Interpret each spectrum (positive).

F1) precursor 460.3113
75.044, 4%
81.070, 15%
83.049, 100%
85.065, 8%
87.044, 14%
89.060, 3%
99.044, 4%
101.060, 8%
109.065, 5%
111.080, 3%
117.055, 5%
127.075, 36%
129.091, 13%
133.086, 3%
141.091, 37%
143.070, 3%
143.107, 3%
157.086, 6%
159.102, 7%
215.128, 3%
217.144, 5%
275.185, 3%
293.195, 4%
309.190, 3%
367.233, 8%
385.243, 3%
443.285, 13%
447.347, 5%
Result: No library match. No formula scored well. Small ions: 87.044 C4H7O2+, 81.070 C6H9+. Eluted at 4.6 min.

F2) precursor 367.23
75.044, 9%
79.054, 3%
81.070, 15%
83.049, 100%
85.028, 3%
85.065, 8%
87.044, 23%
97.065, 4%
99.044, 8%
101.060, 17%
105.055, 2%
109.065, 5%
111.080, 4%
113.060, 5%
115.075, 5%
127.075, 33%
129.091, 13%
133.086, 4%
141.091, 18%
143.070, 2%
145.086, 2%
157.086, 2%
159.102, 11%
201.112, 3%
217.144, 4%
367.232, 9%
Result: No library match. No formula scored well. Small ions: 87.044 C4H7O2+, 83.049 C5H7O+, 81.070 C6H9+, 75.044 C3H7O2+. Eluted at 4.6 min.

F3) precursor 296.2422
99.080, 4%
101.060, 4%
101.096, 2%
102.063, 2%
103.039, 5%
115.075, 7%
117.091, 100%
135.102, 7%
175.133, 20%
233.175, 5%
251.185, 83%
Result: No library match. No formula scored well. Small ions: 135.102 C6H15O3+. Eluted at 4.6 min.

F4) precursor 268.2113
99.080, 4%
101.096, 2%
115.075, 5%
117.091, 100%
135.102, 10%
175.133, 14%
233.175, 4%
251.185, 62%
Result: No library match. No formula scored well. Small ions: 135.102 C6H15O3+. Eluted at 4.6 min.

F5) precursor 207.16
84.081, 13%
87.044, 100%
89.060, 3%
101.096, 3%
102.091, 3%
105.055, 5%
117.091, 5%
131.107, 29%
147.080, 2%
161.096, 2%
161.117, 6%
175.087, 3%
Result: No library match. No formula scored well. Small ions: 84.081 C5H10N+. Eluted at 4.7 min.

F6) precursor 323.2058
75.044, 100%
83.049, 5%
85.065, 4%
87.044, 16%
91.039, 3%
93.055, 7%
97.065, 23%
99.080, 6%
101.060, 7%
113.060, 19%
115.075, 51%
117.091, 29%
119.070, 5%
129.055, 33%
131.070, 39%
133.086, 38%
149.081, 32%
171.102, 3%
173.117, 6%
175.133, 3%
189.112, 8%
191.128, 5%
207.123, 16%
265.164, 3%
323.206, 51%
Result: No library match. No formula scored well. Small ions: 119.070 C5H11O3+, 93.055 C3H9O3+, 87.044 C4H7O2+, 75.044 C3H7O2+. Eluted at 4.7 min.

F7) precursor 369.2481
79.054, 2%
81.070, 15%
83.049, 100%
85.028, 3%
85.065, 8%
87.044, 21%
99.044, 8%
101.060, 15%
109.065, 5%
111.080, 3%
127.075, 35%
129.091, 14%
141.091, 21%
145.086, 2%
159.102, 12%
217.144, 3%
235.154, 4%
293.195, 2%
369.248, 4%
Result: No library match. No formula scored well. Small ions: 87.044 C4H7O2+, 81.070 C6H9+. Eluted at 4.7 min.

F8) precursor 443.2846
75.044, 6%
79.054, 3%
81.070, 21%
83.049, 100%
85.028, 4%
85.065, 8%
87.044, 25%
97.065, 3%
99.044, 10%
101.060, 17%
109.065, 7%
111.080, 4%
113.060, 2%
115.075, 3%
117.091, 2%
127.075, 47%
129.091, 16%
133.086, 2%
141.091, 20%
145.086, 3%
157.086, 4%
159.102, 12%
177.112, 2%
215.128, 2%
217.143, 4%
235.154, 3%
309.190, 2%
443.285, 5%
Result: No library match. No formula scored well. Small ions: 87.044 C4H7O2+, 81.070 C6H9+, 75.044 C3H7O2+. Eluted at 4.8 min.

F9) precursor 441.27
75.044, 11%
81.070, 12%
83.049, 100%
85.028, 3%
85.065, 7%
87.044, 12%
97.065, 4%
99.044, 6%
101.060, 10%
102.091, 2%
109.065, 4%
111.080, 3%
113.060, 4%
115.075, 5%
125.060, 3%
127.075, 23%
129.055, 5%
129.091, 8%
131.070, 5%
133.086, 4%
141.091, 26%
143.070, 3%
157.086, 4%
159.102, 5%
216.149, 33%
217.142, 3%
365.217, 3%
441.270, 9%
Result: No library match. No formula scored well. Small ions: 87.044 C4H7O2+, 81.070 C6H9+, 75.044 C3H7O2+. Eluted at 4.8 min.

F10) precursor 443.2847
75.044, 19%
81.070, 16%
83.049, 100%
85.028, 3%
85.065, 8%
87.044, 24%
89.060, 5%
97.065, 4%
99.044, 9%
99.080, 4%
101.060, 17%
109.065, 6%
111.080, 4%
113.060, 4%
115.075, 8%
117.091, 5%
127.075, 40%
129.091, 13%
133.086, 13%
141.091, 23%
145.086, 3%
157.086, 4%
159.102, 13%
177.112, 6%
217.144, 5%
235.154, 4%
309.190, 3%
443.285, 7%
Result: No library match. No formula scored well. Small ions: 89.060 C4H9O2+, 87.044 C4H7O2+, 81.070 C6H9+, 75.044 C3H7O2+. Eluted at 4.8 min.

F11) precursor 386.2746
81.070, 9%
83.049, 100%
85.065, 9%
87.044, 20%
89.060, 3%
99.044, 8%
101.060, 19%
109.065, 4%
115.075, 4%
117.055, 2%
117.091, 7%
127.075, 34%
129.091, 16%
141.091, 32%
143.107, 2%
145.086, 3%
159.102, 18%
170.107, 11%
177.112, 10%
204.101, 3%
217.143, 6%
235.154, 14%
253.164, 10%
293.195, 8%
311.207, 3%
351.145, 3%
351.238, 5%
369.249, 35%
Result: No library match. No formula scored well. Small ions: 87.044 C4H7O2+, 83.049 C5H7O+, 81.070 C6H9+. Eluted at 4.9 min.

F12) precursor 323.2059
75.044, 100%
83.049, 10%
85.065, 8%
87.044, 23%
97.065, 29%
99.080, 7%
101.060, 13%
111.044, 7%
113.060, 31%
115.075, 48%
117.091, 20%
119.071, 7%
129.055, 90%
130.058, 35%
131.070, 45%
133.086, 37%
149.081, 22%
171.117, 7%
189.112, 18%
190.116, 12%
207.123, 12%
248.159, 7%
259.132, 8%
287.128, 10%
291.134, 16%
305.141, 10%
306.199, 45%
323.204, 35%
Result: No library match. No formula scored well. Small ions: 119.071 C5H11O3+, 87.044 C4H7O2+, 75.044 C3H7O2+. Eluted at 4.9 min.

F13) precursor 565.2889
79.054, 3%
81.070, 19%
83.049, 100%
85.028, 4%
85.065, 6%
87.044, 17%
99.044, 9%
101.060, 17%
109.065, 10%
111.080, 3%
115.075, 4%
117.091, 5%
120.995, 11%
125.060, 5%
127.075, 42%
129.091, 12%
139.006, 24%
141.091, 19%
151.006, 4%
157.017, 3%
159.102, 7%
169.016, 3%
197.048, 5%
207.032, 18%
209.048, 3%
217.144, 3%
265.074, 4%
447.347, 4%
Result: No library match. No formula scored well. Small ions: 87.044 C4H7O2+, 81.070 C6H9+. Eluted at 4.9 min.

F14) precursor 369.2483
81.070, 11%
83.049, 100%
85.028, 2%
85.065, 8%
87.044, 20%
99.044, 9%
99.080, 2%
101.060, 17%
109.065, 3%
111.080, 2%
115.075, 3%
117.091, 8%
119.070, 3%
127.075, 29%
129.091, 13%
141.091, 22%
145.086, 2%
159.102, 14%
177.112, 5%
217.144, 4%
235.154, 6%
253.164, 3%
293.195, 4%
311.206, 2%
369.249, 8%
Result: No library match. No formula scored well. Small ions: 87.044 C4H7O2+, 81.070 C6H9+. Eluted at 4.9 min.

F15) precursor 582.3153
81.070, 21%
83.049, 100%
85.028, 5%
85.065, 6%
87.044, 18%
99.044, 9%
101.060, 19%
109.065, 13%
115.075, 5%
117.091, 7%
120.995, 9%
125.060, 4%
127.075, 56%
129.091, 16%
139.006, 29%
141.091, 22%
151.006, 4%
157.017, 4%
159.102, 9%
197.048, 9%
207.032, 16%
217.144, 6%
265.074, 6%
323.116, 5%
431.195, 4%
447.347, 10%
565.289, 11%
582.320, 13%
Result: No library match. No formula scored well. Small ions: 87.044 C4H7O2+, 83.049 C5H7O+, 81.070 C6H9+. Eluted at 4.9 min.

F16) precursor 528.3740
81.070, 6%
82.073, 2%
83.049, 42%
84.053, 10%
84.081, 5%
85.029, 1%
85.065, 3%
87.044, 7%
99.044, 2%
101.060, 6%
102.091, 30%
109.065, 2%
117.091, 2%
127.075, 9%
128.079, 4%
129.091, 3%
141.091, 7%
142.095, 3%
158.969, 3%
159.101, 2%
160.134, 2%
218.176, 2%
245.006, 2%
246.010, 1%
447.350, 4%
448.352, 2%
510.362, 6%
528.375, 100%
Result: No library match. No formula scored well. Small ions: 160.134 C8H18NO2+, 141.091 C8H13O2+, 129.091 C7H13O2+, 101.060 C5H9O2+, 87.044 C4H7O2+, 84.081 C5H10N+, 83.049 C5H7O+, 81.070 C6H9+. Eluted at 5.0 min.

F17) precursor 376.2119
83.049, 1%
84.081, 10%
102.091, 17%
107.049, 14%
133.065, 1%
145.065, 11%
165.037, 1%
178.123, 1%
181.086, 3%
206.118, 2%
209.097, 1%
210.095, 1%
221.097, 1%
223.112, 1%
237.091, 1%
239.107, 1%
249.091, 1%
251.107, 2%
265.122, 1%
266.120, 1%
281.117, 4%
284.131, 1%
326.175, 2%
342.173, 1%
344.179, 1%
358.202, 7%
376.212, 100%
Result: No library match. No formula scored well. Small ions: 84.081 C5H10N+. Eluted at 5.0 min.

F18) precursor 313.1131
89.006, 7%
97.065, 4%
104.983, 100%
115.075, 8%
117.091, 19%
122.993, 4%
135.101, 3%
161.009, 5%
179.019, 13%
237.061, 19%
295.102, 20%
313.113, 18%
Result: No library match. No formula scored well. Eluted at 5.0 min.

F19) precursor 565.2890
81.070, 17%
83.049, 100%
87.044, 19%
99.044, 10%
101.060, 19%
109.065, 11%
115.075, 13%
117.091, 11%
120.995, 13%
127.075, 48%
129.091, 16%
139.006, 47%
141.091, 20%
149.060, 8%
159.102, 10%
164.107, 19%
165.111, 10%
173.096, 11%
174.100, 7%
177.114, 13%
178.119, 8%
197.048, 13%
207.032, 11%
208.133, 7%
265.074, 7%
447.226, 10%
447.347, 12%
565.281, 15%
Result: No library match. No formula scored well. Small ions: 87.044 C4H7O2+, 83.049 C5H7O+, 81.070 C6H9+. Eluted at 5.0 min.

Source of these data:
Source given for the study: environmental samples
MS platform: Q Exactive
Preparation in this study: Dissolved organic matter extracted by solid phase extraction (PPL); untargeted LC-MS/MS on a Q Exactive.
Setting: coral reef incubation experiment
Material: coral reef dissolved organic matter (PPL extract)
Extract: solid phase extraction PPL
Study: Coral reef DOM - REACTOME Hawaii 2017
